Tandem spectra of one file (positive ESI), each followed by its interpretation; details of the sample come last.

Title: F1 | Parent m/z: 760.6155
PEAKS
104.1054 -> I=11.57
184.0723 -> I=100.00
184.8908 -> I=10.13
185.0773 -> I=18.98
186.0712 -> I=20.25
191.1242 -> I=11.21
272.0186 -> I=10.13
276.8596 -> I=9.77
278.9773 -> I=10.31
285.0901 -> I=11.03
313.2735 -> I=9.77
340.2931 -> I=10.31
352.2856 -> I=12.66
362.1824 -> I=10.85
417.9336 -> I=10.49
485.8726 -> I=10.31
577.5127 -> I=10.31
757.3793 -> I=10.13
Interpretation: Best ion formula, uncertain: C43H87NO7P+. A better scan would help confirm this. RT = 9.3 min

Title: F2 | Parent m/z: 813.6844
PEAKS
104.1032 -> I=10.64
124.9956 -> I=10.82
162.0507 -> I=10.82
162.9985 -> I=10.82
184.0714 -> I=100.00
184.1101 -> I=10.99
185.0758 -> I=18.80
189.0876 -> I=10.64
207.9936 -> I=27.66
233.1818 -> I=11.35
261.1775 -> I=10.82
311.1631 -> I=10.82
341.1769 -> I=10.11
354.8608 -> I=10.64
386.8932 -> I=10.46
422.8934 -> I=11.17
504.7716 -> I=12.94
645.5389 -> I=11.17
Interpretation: Best ion formula, uncertain: C47H94N2O6P+. RT = 10.5 min

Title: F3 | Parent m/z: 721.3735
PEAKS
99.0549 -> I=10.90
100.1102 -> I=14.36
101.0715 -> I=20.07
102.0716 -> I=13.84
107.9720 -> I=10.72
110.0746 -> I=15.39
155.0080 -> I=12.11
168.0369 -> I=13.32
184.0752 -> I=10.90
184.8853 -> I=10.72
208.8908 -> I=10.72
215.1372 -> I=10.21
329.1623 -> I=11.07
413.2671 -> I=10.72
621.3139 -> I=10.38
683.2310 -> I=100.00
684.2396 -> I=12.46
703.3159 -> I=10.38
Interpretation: No confident match or formula. RT = 9.7 min

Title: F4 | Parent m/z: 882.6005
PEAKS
86.0990 -> I=18.74
86.1119 -> I=17.91
127.0981 -> I=19.29
147.0133 -> I=19.84
160.0806 -> I=17.63
184.0727 -> I=100.00 C5H15NO4P+
185.0735 -> I=31.96
226.9490 -> I=46.56
283.0184 -> I=61.96
315.9263 -> I=21.22
339.2927 -> I=18.74 C24H37N+•
603.5362 -> I=27.00 C39H71O4+
605.5524 -> I=95.61 C39H73O4+
606.5618 -> I=67.24
607.5544 -> I=22.60
621.8509 -> I=18.74
627.5331 -> I=19.29 C41H71O4+
821.5490 -> I=20.39 C50H78O7P+
Interpretation: Likely formula C52H84NO8P ([M+H]+, ion C52H85NO8P+). Class: Glycerophospholipids. Estimated probability 0.74. RT = 9.0 min

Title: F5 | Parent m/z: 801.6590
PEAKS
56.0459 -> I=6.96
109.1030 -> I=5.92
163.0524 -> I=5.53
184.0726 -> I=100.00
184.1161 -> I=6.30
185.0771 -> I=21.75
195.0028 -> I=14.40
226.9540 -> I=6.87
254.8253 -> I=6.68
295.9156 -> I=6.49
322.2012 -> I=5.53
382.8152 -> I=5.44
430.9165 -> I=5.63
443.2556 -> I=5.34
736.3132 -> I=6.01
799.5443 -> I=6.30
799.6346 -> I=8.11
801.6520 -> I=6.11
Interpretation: Tentatively the lipid PC O-38:2 (C46H90NO7P, [M+H]+). The selected precursor is its M+1 isotope peak. Estimated probability 0.58. RT = 9.9 min

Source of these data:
Species: Homo sapiens
Instrument: maXis
Method: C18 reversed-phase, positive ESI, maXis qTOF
Material: mouth rinse
Title: Cross Sectional CF Sputum Samples
